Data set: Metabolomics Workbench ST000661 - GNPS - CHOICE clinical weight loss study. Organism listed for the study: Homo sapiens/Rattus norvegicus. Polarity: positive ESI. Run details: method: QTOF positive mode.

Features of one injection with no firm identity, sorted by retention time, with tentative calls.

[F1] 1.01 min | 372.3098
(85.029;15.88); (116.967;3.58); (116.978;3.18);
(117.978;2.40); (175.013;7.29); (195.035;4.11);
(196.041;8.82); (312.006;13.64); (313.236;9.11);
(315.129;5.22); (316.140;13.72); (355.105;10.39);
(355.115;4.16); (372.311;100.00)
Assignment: Tentative composition C21H42NO4+.

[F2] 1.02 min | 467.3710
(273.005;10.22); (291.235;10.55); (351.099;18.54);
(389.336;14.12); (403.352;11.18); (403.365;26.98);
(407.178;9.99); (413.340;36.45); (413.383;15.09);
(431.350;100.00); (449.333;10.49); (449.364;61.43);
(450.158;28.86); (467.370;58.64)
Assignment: Mass differences fit H2O to 449.364, 2 H2O to 431.350, 3 H2O to 413.340.

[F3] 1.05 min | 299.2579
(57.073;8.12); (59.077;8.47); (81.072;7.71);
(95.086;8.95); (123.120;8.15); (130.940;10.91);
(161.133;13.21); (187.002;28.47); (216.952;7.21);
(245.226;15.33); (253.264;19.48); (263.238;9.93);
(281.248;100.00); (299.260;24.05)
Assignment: C18H35O3+; most likely C18H34O3 as [M+H]+. No structure assigned. A better scan would help confirm this.
Peaks:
- m/z 95.086 C7H11+
- m/z 161.133 C12H17+
- m/z 245.226 C18H29+ (loss of 3 H2O)
- m/z 263.238 C18H31O+ (loss of 2 H2O)
- m/z 281.248 C18H33O2+ (loss of H2O)
- m/z 299.260 C18H35O3+ (precursor)
Ranked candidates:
- 10-Oxooctadecanoic acid, CCCCCCCCC(=O)CCCCCCCCC(=O)O as [M+H]+: 0.06
- 12-Oxooctadecanoic acid, CCCCCCC(=O)CCCCCCCCCCC(=O)O as [M+H]+: 0.03
- 9,10-Dihydroxystearic acid, CCCCCCCCC(O)C(O)CCCCCCCC(=O)O as [M+H-H2O]+: 0.03
- not listed: 0.88

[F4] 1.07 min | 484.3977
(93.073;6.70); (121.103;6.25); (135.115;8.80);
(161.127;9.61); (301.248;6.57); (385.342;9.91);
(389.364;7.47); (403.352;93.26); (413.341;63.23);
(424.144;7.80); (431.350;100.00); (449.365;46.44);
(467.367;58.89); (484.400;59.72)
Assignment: Tentative composition C28H54NO5+. This ion alone may not settle the call.

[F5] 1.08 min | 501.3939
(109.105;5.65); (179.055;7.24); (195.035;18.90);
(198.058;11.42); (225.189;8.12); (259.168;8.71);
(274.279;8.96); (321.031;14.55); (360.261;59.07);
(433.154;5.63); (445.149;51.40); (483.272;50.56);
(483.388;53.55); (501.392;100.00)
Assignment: Tentative composition C32H53O4+. A better scan would help confirm this.

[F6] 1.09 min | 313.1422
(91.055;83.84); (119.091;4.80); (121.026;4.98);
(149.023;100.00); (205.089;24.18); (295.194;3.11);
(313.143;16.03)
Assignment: Ion formula C19H21O4+; adduct and structure open. A better scan would help confirm this.

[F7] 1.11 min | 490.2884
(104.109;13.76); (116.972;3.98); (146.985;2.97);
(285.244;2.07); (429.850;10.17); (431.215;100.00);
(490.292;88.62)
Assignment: Ion formula C22H46NNaO7P+; adduct and structure open. A better scan would help confirm this.

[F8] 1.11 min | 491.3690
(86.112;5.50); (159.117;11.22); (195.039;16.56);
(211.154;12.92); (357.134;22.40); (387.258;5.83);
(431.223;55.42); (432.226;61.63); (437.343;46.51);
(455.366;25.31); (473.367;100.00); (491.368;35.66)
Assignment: Tentative composition C30H51O5+. A better scan would help confirm this.

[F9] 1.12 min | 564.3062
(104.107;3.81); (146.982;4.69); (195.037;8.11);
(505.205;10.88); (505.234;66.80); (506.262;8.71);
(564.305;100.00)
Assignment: Tentative composition C28H48NNaO7P+. A better scan would help confirm this.
Peaks:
- m/z 104.107 C5H14NO+
- m/z 146.982 C2H5NaO4P+
- m/z 505.234 C25H39NaO7P+ (loss of C3H9N)
- m/z 564.305 C28H48NNaO7P+ (precursor)

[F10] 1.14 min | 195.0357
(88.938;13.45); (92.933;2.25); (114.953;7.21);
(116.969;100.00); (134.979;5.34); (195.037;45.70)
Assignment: Likely inorganic or metal-containing ion.

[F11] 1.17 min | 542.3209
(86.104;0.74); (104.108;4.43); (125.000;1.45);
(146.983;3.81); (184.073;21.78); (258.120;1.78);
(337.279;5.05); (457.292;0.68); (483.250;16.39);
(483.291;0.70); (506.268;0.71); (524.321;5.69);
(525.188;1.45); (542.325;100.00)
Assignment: Tentative composition C28H49NO7P+. Class: Glycerophospholipids.
Peaks:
- m/z 104.108 C5H14NO+
- m/z 125.000 C2H6O4P+
- m/z 184.073 C5H15NO4P+
- m/z 337.279 C24H35N+•
- m/z 483.250 C25H40O7P+ (loss of C3H9N)
- m/z 542.325 C28H49NO7P+ (precursor)

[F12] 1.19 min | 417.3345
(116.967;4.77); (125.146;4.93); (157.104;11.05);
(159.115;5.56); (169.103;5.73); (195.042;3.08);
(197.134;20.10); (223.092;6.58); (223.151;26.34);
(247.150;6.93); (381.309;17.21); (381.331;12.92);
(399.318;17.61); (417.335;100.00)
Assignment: Tentative composition C27H45O3+. A better scan would help confirm this.

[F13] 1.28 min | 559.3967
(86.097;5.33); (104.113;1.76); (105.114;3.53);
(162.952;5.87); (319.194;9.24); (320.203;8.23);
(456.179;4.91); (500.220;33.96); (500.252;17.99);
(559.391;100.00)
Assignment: Small ions: 105.114 C3H13N4+, 86.097 C5H12N+. Often a marker: 86.097 (leucine or isoleucine immonium); isomers are possible.

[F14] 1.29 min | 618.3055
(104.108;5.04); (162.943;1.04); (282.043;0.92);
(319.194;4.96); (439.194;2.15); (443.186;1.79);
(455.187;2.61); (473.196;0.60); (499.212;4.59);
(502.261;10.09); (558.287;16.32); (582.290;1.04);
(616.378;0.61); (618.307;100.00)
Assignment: Mass differences fit C2H4O2 to 558.287. Small ions: 104.108 C5H14NO+. Often a marker: 104.108 (choline); isomers are possible.

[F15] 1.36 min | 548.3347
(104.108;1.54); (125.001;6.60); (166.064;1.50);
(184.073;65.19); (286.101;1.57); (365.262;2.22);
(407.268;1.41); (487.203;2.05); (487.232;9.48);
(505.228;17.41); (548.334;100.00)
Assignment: Tentative composition C27H51NO8P+.
Peaks:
- m/z 125.001 C2H6O4P+
- m/z 184.073 C5H15NO4P+
- m/z 548.334 C27H51NO8P+ (precursor)

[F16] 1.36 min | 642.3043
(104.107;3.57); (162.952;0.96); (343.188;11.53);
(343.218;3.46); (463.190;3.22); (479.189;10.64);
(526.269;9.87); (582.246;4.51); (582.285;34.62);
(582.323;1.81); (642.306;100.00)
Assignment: Tentative composition C38H44NO8+. This ion alone may not settle the call.

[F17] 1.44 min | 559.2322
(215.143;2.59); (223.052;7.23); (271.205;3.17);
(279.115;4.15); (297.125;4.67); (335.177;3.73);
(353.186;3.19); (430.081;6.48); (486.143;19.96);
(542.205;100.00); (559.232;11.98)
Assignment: Ranked ion formulas (unconfirmed): C25H39N2O10S+ (93% of fragment height).

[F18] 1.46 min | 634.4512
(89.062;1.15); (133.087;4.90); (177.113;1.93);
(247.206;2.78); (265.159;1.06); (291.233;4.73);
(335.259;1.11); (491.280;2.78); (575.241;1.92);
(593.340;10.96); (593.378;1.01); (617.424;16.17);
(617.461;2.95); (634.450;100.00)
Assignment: [M+NH4]+ of C33H60O10; best candidate, uncertain: Nonoxynol-9, CCCCCCCCCc1ccc(OCCOCCOCCOCCOCCOCCOCCOCCOCCO)cc1. Class: Phenol ethers. A better scan would help confirm this.
Peaks:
- m/z 133.087 C6H13O3+
- m/z 177.113 C8H17O4+
- m/z 247.206 C17H27O+
- m/z 265.159 C19H21O+
- m/z 291.233 C19H31O2+
- m/z 335.259 C21H35O3+
- m/z 617.424 C33H61O10+ (loss of NH3)
- m/z 634.450 C33H64NO10+ (precursor)
Ranked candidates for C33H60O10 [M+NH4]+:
- Nonoxynol-9, CCCCCCCCCc1ccc(OCCOCCOCCOCCOCCOCCOCCOCCOCCO)cc1: 0.60
- CCC(C)CCC(CC)c1ccc(OCCOCCOCCOCCOCCOCCOCCOCCOCCO)cc1: 0.06
- CCC(C)CC(C)(CC)c1ccc(OCCOCCOCCOCCOCCOCCOCCOCCOCCO)cc1: 0.06
- CCCCCCC(C)(C)c1ccc(OCCOCCOCCOCCOCCOCCOCCOCCOCCO)cc1: 0.03
- not listed: 0.25

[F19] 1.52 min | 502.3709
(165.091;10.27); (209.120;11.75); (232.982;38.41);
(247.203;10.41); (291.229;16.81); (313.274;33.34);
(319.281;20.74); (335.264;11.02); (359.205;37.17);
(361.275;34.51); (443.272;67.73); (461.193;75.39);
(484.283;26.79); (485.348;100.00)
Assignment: [M+NH4]+ of C27H48O7; best candidate, uncertain: CCCCCCCCCc1ccc(OCCOCCOCCOCCOCCOCCO)cc1.

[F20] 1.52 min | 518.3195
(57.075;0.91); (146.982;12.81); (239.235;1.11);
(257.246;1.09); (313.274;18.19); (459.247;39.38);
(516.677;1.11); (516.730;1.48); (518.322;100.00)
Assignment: Tentatively the lipid LPC 16:0 (C24H50NO7P, [M+Na]+).
Peaks:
- m/z 146.982 C2H5NaO4P+
- m/z 313.274 C19H37O3+
- m/z 459.247 C21H41NaO7P+ (loss of C3H9N)
- m/z 518.322 C24H50NNaO7P+ (precursor)

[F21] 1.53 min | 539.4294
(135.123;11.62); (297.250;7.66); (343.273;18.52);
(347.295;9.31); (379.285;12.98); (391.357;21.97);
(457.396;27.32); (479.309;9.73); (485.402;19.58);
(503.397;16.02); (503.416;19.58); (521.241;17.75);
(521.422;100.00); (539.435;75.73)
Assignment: Tentative composition C32H59O6+.
Peaks:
- m/z 347.295 C23H39O2+
- m/z 379.285 C23H39O4+
- m/z 391.357 C26H47O2+
- m/z 485.402 C32H53O3+ (loss of 3 H2O)
- m/z 521.422 C32H57O5+ (loss of H2O)
- m/z 539.435 C32H59O6+ (precursor)
Ranked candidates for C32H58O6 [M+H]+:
- 13,20-dioxodotriacontanedioic acid, O=C(O)CCCCCCCCCCCC(=O)CCCCCCC(=O)CCCCCCCCCCCC(=O)O: 0.20
- not listed: 0.80

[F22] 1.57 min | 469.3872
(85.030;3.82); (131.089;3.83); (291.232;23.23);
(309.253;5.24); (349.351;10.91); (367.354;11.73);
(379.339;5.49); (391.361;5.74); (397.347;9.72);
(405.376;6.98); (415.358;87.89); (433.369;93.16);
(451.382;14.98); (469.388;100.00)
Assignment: Ranked ion formulas (unconfirmed): C28H53O5+ (40% of fragment height). The first would be C28H52O5 as [M+H]+. Under C28H53O5+: assigned ions: 433.369 C28H49O3+, 415.358 C28H47O2+, 397.347 C28H45O+. Mass differences fit 2 H2O to 433.369, 3 H2O to 415.358.

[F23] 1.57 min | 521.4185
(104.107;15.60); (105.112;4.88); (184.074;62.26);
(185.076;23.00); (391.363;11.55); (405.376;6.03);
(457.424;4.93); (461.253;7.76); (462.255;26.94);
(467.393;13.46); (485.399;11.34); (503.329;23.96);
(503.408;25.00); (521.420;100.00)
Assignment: Mass differences fit 2 H2O to 485.399. Small ions: 104.107 C5H14NO+. Often a marker: 104.107 (choline); isomers are possible.

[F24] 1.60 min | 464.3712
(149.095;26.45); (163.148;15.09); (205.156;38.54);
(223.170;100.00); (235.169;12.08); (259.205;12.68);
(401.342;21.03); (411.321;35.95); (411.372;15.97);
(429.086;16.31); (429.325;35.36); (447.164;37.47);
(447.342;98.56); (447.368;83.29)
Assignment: Ion formula C28H50NO4+; adduct and structure open. A better scan would help confirm this.

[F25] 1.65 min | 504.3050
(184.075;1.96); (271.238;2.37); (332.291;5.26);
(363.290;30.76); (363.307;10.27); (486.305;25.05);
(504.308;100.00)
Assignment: Tentative composition C25H47NO7P+.
Peaks:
- m/z 184.075 C5H15NO4P+
- m/z 363.290 C23H39O3+
- m/z 504.308 C25H47NO7P+ (precursor)

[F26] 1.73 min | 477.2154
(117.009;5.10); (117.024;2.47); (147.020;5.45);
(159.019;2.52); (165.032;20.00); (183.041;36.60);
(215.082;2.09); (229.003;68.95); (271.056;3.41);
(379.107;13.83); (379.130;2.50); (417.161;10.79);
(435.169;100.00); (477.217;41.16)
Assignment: Tentative composition C22H39O7P2+. Class: Benzene and substituted derivatives.
Peaks:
- m/z 147.020 C5H8O3P+
- m/z 165.032 C5H10O4P+
- m/z 229.003 C5H11O6P2+
- m/z 379.107 C15H25O7P2+ (loss of C7H14)
- m/z 417.161 C19H31O6P2+ (loss of C3H8O)
- m/z 435.169 C19H33O7P2+ (loss of C3H6)
- m/z 477.217 C22H39O7P2+ (precursor)

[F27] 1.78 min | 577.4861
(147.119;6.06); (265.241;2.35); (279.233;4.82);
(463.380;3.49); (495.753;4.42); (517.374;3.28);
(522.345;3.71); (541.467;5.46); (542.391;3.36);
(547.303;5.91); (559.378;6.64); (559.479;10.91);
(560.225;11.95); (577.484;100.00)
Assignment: Mass differences fit H2O to 559.479, 2 H2O to 541.467.

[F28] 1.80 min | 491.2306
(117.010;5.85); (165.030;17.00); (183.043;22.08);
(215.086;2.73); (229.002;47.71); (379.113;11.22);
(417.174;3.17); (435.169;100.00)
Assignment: Tentative composition C23H41O7P2+. Class: Benzene and substituted derivatives.
Peaks:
- m/z 229.002 C5H11O6P2+
- m/z 435.169 C19H33O7P2+ (loss of C4H8)

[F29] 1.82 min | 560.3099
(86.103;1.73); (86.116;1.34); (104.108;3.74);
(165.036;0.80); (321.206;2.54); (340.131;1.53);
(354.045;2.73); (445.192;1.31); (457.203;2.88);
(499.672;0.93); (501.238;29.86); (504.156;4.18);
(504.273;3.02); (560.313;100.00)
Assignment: Probably LPC 18:1, C26H52NO7P, as [M+K]+. A better scan would help confirm this.
Peaks:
- m/z 104.108 C5H14NO+
- m/z 340.131 C11H28KNO6P+
- m/z 501.238 C23H43KO7P+ (loss of C3H9N)
- m/z 560.313 C26H52KNO7P+ (precursor)
